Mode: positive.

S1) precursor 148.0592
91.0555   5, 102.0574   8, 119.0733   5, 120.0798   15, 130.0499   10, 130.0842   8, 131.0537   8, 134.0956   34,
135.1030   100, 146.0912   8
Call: Tentative composition C5H10NO4+. This scan alone may not settle the call. Some main peaks are unassigned, so the spectrum may be mixed. Retention time: 21 s.

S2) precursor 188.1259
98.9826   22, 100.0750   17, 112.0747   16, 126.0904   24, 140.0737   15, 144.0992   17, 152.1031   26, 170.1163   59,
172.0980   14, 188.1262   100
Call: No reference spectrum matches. Formula: undetermined. Mass differences fit 2 H2O to 152.1031. Retention time: 23 s.

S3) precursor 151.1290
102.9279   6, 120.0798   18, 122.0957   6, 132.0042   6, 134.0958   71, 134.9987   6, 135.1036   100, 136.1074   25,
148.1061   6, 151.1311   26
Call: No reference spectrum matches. Formula: undetermined. Retention time: 40 s.

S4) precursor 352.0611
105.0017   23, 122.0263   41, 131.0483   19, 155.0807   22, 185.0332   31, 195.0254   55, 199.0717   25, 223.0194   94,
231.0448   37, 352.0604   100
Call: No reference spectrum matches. Tentative formulas, best first: C14H14N3O6S+ (score 0.36, explains 88%). Mass differences fit C5H7NO3 to 223.0194. Retention time: 44 s.

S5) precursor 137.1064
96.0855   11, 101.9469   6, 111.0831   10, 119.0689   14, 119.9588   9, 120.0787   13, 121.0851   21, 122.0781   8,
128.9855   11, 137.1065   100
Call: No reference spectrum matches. Formula: undetermined. Mass differences fit NH3 to 120.0787. Retention time: 93 s.

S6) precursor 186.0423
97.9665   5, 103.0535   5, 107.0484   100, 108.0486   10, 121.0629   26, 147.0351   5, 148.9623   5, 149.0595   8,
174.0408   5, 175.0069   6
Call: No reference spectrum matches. Tentative formulas, best first: C7H8NO5+ (score 0.09, explains 30%). Retention time: 183 s.

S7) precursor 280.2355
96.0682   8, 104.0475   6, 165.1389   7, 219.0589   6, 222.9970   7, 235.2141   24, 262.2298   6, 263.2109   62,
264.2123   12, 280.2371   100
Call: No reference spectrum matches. Formula: undetermined. Mass differences fit CH3NO to 235.2141. Fragments with one fitting formula: 165.1389 C10H17N2+. Retention time: 278 s.

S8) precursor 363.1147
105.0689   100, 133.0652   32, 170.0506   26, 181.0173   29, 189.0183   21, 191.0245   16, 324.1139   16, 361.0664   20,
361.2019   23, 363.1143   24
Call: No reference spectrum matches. Tentative formulas, best first: C16H19N4O4S+ (score 0.09, explains 72%). Retention time: 296 s.

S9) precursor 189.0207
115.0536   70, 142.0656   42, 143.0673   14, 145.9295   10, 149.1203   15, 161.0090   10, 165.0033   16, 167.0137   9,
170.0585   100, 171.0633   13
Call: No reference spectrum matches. Formula: undetermined. Retention time: 299 s.

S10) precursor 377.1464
228.0315   28, 243.0953   21, 244.0985   36, 257.1069   100 (C18H13N2+ (loss of C4H8O4)), 258.1150   34, 264.0501   30, 271.1202   22 (C19H15N2+ (loss of C3H6O4)), 317.1266   97 (C20H17N2O2+ (loss of C2H4O2)),
318.1310   29, 377.1498   74 (precursor)
Call: Likely formula C22H20N2O4 ([M+H]+, ion C22H21N2O4+). This scan alone may not settle the call. (p = 0.76). Retention time: 306 s.

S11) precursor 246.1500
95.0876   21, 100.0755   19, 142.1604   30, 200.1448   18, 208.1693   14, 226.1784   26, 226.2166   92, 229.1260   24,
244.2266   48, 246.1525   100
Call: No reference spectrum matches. Formula: undetermined. Mass differences fit CH2O2 to 200.1448. Fragments with one fitting formula: 142.1604 C9H20N+. Retention time: 365 s.

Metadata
Organism or sample type: Actinomyces meyeri
Acquired on: maXis
Material: biofilm extract
Data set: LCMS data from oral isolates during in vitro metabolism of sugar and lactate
